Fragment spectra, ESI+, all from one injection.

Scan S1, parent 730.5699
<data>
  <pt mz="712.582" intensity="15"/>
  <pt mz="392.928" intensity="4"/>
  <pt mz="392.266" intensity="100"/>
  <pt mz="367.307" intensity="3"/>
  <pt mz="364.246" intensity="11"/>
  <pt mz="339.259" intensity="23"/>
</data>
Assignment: Best ion formula, uncertain: C41H81NO7P+. It comes off at 53.8 min.
Peaks:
364.246 = C21H34NO4+

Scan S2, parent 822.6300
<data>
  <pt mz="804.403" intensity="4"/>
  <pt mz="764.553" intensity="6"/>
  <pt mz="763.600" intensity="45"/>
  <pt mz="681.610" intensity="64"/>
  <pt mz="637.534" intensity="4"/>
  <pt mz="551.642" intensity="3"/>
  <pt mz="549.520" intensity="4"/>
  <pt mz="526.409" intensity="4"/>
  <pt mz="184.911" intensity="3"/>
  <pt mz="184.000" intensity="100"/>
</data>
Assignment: Best ion formula, uncertain: C48H89NO7P+. This scan alone may not settle the call. It comes off at 53.7 min.

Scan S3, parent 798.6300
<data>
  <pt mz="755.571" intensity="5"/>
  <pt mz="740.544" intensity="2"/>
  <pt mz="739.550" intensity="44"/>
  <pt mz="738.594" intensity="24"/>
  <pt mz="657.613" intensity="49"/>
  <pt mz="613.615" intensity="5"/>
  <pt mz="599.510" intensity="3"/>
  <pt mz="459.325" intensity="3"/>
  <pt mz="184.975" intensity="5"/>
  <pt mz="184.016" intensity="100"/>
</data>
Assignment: Best ion formula, uncertain: C46H89NO7P+. This scan alone may not settle the call. It comes off at 53.8 min.

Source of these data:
Organism: Homo sapiens
Mass spectrometer: LTQ Orbitrap Velos
Preparation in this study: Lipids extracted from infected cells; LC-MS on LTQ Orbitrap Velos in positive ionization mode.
Sample metadata: strain: 2B4; treatment: icSARS-CoV delta ORF6 mutant infection; time: 0 h post-infection; method: lipidomics, positive ionization, LTQ Orbitrap Velos; dose: MOI 5; material: cells
Project: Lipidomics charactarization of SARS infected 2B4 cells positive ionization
